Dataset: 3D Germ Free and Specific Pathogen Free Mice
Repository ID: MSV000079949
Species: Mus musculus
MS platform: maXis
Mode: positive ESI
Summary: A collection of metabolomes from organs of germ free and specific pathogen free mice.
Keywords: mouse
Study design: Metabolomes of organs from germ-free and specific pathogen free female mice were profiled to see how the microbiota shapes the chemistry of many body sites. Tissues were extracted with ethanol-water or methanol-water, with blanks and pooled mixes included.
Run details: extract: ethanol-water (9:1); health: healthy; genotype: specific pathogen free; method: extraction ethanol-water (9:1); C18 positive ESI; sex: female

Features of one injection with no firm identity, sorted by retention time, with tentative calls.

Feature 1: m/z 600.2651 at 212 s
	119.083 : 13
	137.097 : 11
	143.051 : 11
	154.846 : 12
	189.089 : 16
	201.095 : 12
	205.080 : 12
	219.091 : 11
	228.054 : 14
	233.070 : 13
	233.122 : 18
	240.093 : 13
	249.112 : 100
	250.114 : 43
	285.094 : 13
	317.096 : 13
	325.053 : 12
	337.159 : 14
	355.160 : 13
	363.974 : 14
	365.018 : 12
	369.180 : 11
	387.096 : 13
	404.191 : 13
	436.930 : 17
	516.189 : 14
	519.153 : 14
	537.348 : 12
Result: Composition C28H42NO13+; not identified further. This scan alone may not settle the call.

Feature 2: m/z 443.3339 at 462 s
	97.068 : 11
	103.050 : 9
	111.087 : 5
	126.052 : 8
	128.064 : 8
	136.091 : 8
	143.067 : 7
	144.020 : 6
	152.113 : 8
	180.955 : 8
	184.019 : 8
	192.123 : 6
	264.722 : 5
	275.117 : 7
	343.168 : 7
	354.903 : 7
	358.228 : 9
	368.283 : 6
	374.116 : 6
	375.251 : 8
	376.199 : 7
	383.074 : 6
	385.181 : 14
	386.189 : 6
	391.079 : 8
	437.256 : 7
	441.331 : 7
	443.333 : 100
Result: Low-mass fragments fit 103.050 C3H7N2O2+.

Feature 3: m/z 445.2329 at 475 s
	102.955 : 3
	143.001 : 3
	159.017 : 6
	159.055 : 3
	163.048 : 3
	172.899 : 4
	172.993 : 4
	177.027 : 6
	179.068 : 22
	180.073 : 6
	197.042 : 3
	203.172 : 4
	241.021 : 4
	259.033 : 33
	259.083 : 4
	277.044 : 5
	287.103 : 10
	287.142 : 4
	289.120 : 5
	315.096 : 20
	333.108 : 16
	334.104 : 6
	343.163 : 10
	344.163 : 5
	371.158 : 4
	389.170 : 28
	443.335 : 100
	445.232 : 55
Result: Ion formula probably C20H39NaO7P+. (p = 0.90).
Assigned peaks: 445.232: precursor; 389.170: C16H31NaO7P+ (loss of C4H8); 343.163: C15H29NaO5P+ (loss of C5H10O2); 333.108: C12H23NaO7P+ (loss of C8H16); 315.096: C12H21NaO6P+ (loss of C8H18O); 289.120: C13H22O5P+ (loss of C7H17NaO2); 287.103: C11H21NaO5P+ (loss of C9H18O2); 277.044: C8H15NaO7P+ (loss of C12H24); 259.033: C8H13NaO6P+ (loss of C12H26O); 179.068: C8H12NaO3+

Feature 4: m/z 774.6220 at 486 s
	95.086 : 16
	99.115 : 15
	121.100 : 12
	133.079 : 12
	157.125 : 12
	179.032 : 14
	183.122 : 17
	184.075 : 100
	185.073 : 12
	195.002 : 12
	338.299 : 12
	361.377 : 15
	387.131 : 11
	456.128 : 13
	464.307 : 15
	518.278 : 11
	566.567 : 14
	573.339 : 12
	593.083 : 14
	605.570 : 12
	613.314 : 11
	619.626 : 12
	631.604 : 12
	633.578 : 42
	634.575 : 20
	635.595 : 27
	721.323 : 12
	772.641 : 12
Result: Low-mass fragments fit 95.086 C7H11+.

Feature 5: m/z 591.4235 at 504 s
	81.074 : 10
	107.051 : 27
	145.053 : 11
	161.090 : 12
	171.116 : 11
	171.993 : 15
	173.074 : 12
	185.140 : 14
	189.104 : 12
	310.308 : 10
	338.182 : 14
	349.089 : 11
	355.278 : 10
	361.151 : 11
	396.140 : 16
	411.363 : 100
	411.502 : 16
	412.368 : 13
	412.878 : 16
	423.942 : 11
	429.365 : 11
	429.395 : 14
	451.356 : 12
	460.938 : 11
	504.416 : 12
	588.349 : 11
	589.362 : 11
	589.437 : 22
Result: Ion formula probably C35H59O7+. Some main peaks are unassigned, so the spectrum may be mixed.

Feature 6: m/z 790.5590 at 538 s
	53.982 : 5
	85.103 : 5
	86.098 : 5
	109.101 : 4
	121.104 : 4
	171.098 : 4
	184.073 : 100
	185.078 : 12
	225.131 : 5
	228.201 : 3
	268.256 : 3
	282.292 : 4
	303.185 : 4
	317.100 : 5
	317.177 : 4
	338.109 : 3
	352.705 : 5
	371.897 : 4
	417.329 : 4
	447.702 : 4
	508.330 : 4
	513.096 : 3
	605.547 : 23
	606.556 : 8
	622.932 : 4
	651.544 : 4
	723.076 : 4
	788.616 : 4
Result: C42H81NO10P+; most likely C42H80NO10P as [M+H]+. No structure assigned. Likely class: Glycerophospholipids. (p = 0.73).
Assigned peaks: 606.556: C35H77NO4P+ (loss of C7H4O6); 605.547: C39H73O4+ (loss of C3H8NO6P); 317.100: C10H22O9P+; 184.073: C5H15NO4P+

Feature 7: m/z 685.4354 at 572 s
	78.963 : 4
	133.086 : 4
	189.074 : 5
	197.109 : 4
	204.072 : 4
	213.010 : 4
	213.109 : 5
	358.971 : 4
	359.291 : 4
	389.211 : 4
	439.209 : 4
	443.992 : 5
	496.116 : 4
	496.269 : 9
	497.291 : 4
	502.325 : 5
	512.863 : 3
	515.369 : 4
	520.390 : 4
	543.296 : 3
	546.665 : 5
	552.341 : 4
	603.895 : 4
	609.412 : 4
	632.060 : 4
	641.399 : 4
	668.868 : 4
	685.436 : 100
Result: Composition C42H63NaO4P+; not identified further. Another ion of the same compound would help confirm this.

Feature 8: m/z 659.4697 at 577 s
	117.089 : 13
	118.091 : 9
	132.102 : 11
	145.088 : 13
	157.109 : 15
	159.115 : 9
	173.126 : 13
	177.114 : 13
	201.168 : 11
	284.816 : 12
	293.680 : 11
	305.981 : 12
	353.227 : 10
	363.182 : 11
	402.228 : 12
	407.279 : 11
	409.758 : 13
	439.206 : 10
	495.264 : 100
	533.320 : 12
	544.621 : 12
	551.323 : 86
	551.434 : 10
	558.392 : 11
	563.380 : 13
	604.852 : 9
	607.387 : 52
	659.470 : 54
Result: Ion formula probably C34H68NaO10+. Another ion of the same compound would help confirm this. Some main peaks are unassigned, so the spectrum may be mixed.

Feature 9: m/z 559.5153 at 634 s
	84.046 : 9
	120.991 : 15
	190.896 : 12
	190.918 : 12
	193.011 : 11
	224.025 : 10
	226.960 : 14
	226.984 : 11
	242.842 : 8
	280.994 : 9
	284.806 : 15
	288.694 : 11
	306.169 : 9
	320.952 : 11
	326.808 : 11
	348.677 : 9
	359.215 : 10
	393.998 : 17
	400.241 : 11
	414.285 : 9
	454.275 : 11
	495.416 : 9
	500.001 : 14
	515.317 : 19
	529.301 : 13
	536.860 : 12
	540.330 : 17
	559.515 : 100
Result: Ion formula probably C34H68N2NaO2+. Another ion of the same compound would help confirm this. Some main peaks are unassigned, so the spectrum may be mixed.

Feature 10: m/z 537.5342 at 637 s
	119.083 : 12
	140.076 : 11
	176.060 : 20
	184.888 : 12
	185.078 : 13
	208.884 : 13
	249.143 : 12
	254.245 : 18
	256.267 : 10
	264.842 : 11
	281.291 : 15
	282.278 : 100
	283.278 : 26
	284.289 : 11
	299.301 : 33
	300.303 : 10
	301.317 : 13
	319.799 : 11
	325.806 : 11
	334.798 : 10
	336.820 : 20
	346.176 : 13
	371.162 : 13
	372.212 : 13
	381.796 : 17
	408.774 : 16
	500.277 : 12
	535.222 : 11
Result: Ion formula probably C34H69N2O2+. Some main peaks are unassigned, so the spectrum may be mixed.

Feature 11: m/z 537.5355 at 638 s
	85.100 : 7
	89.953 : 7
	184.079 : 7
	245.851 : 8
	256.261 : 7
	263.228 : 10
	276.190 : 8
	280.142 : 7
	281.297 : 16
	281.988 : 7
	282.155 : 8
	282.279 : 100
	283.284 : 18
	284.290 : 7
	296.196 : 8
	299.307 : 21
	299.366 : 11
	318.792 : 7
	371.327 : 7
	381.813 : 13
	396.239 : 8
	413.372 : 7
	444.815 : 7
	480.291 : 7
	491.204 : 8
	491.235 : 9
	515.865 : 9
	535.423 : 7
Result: Ion formula probably C34H69N2O2+. (p = 0.78).
Assigned peaks: 299.307: C18H39N2O+; 282.279: C18H36NO+
Possible structures for C34H68N2O2 [M+H]+ (probability): N-[2-(hexadecanoylamino)ethyl]hexadecanamide, CCCCCCCCCCCCCCCC(=O)NCCNC(=O)CCCCCCCCCCCCCCC (0.29); 2-hexyl-N-[2-(2-hexyldecanoylamino)ethyl]decanamide, CCCCCCCCC(CCCCCC)C(=O)NCCNC(=O)C(CCCCCC)CCCCCCCC (0.05); other (0.66)

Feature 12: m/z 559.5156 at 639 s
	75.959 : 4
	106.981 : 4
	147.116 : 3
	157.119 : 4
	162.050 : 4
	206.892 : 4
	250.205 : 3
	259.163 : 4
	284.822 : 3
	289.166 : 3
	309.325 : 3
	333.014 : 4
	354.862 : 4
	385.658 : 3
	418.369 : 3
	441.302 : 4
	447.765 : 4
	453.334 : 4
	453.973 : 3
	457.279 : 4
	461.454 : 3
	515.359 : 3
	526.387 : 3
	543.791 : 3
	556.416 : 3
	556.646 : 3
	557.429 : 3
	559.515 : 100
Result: Ion formula probably C34H68N2NaO2+. Another ion of the same compound would help confirm this.

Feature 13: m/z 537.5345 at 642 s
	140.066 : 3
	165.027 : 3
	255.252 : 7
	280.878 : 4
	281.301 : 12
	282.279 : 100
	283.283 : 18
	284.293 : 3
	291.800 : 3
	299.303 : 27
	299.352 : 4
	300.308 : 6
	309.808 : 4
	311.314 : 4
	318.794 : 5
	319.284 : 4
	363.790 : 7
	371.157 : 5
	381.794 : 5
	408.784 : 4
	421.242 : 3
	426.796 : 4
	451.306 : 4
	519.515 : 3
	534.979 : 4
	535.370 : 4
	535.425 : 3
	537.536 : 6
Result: C34H69N2O2+; most likely C34H68N2O2 as [M+H]+. No structure assigned. (p = 0.79).
Assigned peaks: 537.536: precursor; 282.279: C18H36NO+
Possible structures for C34H68N2O2 [M+H]+ (probability): N-[2-(hexadecanoylamino)ethyl]hexadecanamide, CCCCCCCCCCCCCCCC(=O)NCCNC(=O)CCCCCCCCCCCCCCC (0.32); 2-hexyl-N-[2-(2-hexyldecanoylamino)ethyl]decanamide, CCCCCCCCC(CCCCCC)C(=O)NCCNC(=O)C(CCCCCC)CCCCCCCC (0.04); other (0.64)

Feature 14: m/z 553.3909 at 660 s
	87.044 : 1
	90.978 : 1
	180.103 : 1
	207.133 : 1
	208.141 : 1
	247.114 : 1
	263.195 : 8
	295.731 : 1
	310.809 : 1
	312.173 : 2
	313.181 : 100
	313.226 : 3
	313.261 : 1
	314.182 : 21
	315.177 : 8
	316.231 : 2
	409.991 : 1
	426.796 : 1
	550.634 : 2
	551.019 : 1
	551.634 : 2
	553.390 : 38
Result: C30H58NaO5S+; most likely C30H58O5S as [M+Na]+. No structure assigned. (p = 0.70).
Assigned peaks: 553.390: precursor; 313.181: C15H30NaO3S+
Possible structures for C30H58O5S [M+Na]+ (probability): Didodecyl 3,3'-sulphinylbispropionate, CCCCCCCCCCCCOC(=O)CC[S+]([O-])CCC(=O)OCCCCCCCCCCCC (0.37); other (0.63)
